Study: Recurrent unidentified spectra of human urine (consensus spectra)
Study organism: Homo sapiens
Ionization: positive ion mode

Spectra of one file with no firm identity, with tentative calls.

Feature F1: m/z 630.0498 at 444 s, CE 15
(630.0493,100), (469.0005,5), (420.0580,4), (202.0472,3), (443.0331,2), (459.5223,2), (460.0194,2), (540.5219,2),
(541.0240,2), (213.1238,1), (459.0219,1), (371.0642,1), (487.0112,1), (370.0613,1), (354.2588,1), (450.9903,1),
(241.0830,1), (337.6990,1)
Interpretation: Reads as inorganic or metal-containing ion. This scan alone may not settle the call.

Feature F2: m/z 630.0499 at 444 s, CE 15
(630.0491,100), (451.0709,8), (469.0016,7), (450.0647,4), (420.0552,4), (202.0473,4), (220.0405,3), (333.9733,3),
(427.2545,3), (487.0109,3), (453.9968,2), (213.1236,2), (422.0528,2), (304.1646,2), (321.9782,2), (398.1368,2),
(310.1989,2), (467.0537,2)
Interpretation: Reads as inorganic or metal-containing ion. This scan alone may not settle the call.

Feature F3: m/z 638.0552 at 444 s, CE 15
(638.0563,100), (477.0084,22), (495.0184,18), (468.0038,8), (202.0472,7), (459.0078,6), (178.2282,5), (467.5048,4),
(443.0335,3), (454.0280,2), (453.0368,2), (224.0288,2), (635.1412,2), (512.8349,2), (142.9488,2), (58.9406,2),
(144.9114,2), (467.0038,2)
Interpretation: Reads as inorganic or metal-containing ion. This scan alone may not settle the call.

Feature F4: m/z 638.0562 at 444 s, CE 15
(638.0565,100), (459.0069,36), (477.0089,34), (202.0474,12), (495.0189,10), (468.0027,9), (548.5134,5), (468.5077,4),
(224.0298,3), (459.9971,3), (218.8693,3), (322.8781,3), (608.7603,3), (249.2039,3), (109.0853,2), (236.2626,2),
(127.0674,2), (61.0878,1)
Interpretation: Reads as inorganic or metal-containing ion. This scan alone may not settle the call.

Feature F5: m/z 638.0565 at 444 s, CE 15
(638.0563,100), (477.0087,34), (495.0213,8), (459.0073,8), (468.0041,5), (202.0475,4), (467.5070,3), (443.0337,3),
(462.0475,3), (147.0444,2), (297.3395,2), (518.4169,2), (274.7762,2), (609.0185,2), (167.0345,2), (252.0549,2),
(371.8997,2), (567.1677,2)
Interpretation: Reads as inorganic or metal-containing ion. This scan alone may not settle the call.

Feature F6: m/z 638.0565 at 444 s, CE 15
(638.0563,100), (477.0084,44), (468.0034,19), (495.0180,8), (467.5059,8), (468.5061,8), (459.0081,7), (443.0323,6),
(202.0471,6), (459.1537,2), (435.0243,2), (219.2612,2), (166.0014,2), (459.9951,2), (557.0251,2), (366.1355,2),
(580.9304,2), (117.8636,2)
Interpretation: Reads as inorganic or metal-containing ion. This scan alone may not settle the call.

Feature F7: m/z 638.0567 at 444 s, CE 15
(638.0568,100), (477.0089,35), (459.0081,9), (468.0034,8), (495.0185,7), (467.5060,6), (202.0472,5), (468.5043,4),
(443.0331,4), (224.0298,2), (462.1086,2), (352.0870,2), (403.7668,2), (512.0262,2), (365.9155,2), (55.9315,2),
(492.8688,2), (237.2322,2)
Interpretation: Reads as inorganic or metal-containing ion. This scan alone may not settle the call.

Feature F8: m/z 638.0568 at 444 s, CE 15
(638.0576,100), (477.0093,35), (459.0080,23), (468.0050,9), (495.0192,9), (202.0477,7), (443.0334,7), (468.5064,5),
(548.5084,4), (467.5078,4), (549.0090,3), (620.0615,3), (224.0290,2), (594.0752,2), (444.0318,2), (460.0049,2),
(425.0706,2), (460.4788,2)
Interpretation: Reads as inorganic or metal-containing ion. This scan alone may not settle the call.
